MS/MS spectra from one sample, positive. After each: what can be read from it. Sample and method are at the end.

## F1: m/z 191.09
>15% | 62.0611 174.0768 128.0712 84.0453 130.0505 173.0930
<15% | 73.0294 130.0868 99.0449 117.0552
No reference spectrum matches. No formula scored well. Fragments with one fitting formula: 130.0505 C5H8NO3+, 84.0453 C4H6NO+, 62.0611 C2H8NO+. Elutes at 11.8 min.

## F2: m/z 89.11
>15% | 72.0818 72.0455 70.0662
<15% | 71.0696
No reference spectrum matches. No formula scored well. Fragments with one fitting formula: 72.0818 C4H10N+. Elutes at 12.9 min.

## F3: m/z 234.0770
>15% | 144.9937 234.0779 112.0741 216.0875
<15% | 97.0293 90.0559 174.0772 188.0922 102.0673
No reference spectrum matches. No formula scored well. Fragments with one fitting formula: 97.0293 C5H5O2+. Elutes at 14.5 min.

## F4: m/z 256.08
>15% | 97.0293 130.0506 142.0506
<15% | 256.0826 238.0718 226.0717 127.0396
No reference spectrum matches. No formula scored well. Fragments with one fitting formula: 142.0506 C6H8NO3+, 130.0506 C5H8NO3+, 97.0293 C5H5O2+. Elutes at 11.6 min.

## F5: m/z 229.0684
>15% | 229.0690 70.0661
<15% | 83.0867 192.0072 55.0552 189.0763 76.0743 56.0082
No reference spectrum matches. No formula scored well. Fragments with one fitting formula: 55.0552 C4H7+. Elutes at 12.5 min.

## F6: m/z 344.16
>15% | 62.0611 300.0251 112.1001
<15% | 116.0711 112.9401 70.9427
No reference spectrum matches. No formula scored well. Fragments with one fitting formula: 116.0711 C5H10NO2+, 62.0611 C2H8NO+. Elutes at 12.3 min.

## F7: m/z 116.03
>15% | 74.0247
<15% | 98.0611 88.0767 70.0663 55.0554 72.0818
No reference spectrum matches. No formula scored well. Elutes at 14.0 min.

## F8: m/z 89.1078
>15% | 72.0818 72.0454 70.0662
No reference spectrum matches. No formula scored well. Fragments with one fitting formula: 72.0818 C4H10N+. Elutes at 12.7 min.

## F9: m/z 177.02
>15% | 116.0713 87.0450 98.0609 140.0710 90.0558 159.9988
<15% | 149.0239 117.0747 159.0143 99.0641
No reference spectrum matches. No formula scored well. Fragments with one fitting formula: 98.0609 C5H8NO+. Elutes at 12.8 min.

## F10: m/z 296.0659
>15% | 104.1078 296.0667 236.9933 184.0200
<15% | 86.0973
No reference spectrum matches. No formula scored well. Fragments with one fitting formula: 104.1078 C5H14NO+, 86.0973 C5H12N+. Elutes at 11.5 min.

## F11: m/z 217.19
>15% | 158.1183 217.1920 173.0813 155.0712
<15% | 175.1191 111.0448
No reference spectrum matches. No formula scored well. Fragments with one fitting formula: 158.1183 C8H16NO2+. Elutes at 13.8 min.

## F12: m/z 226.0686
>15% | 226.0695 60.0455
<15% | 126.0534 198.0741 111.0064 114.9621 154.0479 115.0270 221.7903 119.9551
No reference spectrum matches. No formula scored well. Fragments with one fitting formula: 60.0455 C2H6NO+. Elutes at 13.2 min.

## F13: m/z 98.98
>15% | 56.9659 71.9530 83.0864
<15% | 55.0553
Likely inorganic or metal-containing ion. Confidence 0.80. Elutes at 14.5 min.

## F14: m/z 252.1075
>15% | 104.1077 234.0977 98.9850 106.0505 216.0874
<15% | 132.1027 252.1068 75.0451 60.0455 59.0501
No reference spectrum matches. No formula scored well. Fragments with one fitting formula: 132.1027 C6H14NO2+, 106.0505 C3H8NO3+, 104.1077 C5H14NO+, 75.0451 C3H7O2+, 60.0455 C2H6NO+, 59.0501 C3H7O+. Elutes at 13.4 min.

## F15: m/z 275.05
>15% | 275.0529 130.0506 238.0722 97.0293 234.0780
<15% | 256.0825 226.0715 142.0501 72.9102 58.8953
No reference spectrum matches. No formula scored well. Fragments with one fitting formula: 142.0501 C6H8NO3+, 130.0506 C5H8NO3+, 97.0293 C5H5O2+. Elutes at 11.8 min.

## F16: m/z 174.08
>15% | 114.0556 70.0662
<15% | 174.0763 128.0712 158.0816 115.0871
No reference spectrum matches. No formula scored well. Fragments with one fitting formula: 70.0662 C4H8N+. Elutes at 12.2 min.

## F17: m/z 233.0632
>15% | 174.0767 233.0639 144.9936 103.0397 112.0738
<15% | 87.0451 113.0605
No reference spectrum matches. No formula scored well. Fragments with one fitting formula: 103.0397 C4H7O3+, 87.0451 C4H7O2+. Elutes at 11.3 min.

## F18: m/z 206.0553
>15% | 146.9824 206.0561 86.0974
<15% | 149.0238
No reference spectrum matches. No formula scored well. Elutes at 14.0 min.

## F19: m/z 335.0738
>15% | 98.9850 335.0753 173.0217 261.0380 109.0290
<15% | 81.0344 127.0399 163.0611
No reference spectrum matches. No formula scored well. Fragments with one fitting formula: 127.0399 C6H7O3+, 109.0290 C6H5O2+, 81.0344 C5H5O+. Elutes at 15.0 min.

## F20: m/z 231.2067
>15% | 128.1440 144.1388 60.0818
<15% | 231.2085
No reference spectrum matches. No formula scored well. Fragments with one fitting formula: 128.1440 C8H18N+, 60.0818 C3H10N+. Elutes at 12.8 min.

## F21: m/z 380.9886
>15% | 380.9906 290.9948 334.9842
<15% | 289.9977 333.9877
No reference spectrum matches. No formula scored well. Elutes at 15.0 min.

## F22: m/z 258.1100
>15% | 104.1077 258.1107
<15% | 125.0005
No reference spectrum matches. No formula scored well. Fragments with one fitting formula: 104.1077 C5H14NO+. Elutes at 11.4 min.

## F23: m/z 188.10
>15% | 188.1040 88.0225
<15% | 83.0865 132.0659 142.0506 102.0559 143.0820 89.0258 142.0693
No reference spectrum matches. No formula scored well. Elutes at 15.1 min.

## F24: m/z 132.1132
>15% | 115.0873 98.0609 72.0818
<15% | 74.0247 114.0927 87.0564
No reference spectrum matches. No formula scored well. Fragments with one fitting formula: 115.0873 C5H11N2O+, 72.0818 C4H10N+. Elutes at 13.8 min.

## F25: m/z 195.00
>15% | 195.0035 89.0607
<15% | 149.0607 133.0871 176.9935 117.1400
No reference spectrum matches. No formula scored well. Elutes at 14.2 min.

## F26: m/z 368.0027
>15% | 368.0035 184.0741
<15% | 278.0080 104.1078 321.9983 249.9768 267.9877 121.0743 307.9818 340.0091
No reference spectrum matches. No formula scored well. Fragments with one fitting formula: 104.1078 C5H14NO+. Elutes at 14.5 min.

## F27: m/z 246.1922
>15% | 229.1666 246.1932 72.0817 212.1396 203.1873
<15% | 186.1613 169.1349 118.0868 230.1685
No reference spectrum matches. No formula scored well. Elutes at 13.3 min.

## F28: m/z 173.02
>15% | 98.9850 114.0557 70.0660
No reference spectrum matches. No formula scored well. Elutes at 14.2 min.

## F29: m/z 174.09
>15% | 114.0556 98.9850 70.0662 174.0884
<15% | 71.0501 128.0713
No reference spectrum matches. No formula scored well. Fragments with one fitting formula: 128.0713 C6H10NO2+, 114.0556 C5H8NO2+, 71.0501 C4H7O+, 70.0662 C4H8N+. Elutes at 14.6 min.

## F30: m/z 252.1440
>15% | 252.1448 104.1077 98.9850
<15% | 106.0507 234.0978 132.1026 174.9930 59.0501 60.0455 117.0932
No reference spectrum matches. No formula scored well. Fragments with one fitting formula: 132.1026 C6H14NO2+, 106.0507 C3H8NO3+, 104.1077 C5H14NO+, 60.0455 C2H6NO+, 59.0501 C3H7O+. Elutes at 13.5 min.

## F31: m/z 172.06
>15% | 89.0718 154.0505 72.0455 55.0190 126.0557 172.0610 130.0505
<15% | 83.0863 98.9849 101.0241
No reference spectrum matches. No formula scored well. Fragments with one fitting formula: 130.0505 C5H8NO3+, 126.0557 C6H8NO2+, 101.0241 C4H5O3+, 72.0455 C3H6NO+, 55.0190 C3H3O+. Elutes at 14.0 min.

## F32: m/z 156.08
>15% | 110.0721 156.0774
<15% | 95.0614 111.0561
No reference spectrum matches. No formula scored well. Elutes at 14.5 min.

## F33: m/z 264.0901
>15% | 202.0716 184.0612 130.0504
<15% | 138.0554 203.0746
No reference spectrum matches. No formula scored well. Fragments with one fitting formula: 130.0504 C5H8NO3+. Elutes at 13.3 min.

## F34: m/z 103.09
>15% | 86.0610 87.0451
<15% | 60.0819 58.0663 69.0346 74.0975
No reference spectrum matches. No formula scored well. Elutes at 12.9 min.

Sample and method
Species: Caulobacter_sp
Instrument: Q Exactive
Preparation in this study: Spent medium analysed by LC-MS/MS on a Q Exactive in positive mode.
Run details: strain: URHA0033; method: Q Exactive, positive mode, LC-MS/MS; material: spent medium; treatment: bacterial isolate incubation in plant exudates
Dataset: Avena isolates exudates uptake
Keywords: Avena, isolates, exudates, uptake
